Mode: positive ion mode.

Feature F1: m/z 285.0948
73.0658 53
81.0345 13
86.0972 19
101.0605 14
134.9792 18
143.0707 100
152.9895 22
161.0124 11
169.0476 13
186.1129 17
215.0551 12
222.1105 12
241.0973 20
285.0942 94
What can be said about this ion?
Low-mass fragments fit 101.0605 C5H9O2+. Retention 2.3 min.

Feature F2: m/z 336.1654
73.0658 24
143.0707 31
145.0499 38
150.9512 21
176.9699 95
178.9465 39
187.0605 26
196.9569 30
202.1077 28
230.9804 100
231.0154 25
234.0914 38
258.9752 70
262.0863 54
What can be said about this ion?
Ion formula probably C14H26NO8+. Some main peaks are unassigned, so the spectrum may be mixed. Retention 2.4 min.

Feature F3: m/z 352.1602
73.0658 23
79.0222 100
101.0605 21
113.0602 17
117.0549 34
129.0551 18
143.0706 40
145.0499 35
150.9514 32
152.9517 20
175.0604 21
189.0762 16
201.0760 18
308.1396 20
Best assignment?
Low-mass fragments fit 129.0551 C6H9O3+, 117.0549 C5H9O3+, 113.0602 C6H9O2+, 101.0605 C5H9O2+. Retention 2.4 min.

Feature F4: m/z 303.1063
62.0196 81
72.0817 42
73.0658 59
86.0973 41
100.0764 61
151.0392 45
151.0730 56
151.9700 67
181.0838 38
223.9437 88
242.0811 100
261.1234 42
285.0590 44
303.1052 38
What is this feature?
Low-mass fragments fit 100.0764 C5H10NO+, 86.0973 C5H12N+. Commonly read as 86.0973 (leucine or isoleucine immonium), though other structures fit. Retention 2.4 min.

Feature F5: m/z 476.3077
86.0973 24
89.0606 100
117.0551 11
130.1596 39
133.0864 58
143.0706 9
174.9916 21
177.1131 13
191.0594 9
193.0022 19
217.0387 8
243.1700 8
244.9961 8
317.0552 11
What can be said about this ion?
Ion formula probably C20H46NO11+. A better scan would help confirm this. Retention 2.4 min.
Fragment ions: 89.0606: C4H9O2+; 117.0551: C5H9O3+; 133.0864: C6H13O3+; 177.1131: C8H17O4+

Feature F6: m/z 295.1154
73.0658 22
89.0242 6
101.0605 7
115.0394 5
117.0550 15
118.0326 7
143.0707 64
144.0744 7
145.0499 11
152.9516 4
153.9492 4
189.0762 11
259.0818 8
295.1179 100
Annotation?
Low-mass fragments fit 117.0550 C5H9O3+, 115.0394 C5H7O3+, 101.0605 C5H9O2+, 89.0242 C3H5O3+. Retention 2.4 min.

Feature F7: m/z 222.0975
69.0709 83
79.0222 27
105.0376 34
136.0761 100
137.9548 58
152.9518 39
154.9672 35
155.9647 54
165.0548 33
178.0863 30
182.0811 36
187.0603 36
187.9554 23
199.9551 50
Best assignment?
C8H16NO6+; most likely C8H12O6 as [M+NH4]+. No structure assigned. Some main peaks are unassigned, so the spectrum may be mixed. Retention 2.4 min.

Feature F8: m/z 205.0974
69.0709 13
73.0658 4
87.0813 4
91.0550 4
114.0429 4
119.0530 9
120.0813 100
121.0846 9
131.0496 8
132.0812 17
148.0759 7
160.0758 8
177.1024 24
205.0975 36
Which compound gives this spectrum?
Tentatively O=C1CNC(=O)C(Cc2ccccc2)N1 or a related isomer (C11H12N2O2, [M+H]+). Likely class: Carboxylic acids and derivatives. Retention 2.4 min.
Fragment ions: 69.0709: C5H9+; 120.0813: C8H10N+ loss of C3H3NO2; 131.0496: C9H7O+ loss of C2H6N2O; 132.0812: C9H10N+ loss of C2H3NO2; 148.0759: C9H10NO+ loss of C2H3NO; 160.0758: C10H10NO+ loss of CH3NO; 177.1024: C10H13N2O+ loss of CO
Possible structures for C11H12N2O2 [M+H]+ (probability): 55% O=C1CNC(=O)C(Cc2ccccc2)N1; 45% something else

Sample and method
Sample origin: Fusarium fujikuroi
Mass spectrometer: Q Exactive
Treatment: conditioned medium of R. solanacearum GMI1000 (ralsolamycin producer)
Material: culture extract
Medium: high-nitrogen ICI medium (60 mM NH4NO3)
Dataset: Fusarium
Repository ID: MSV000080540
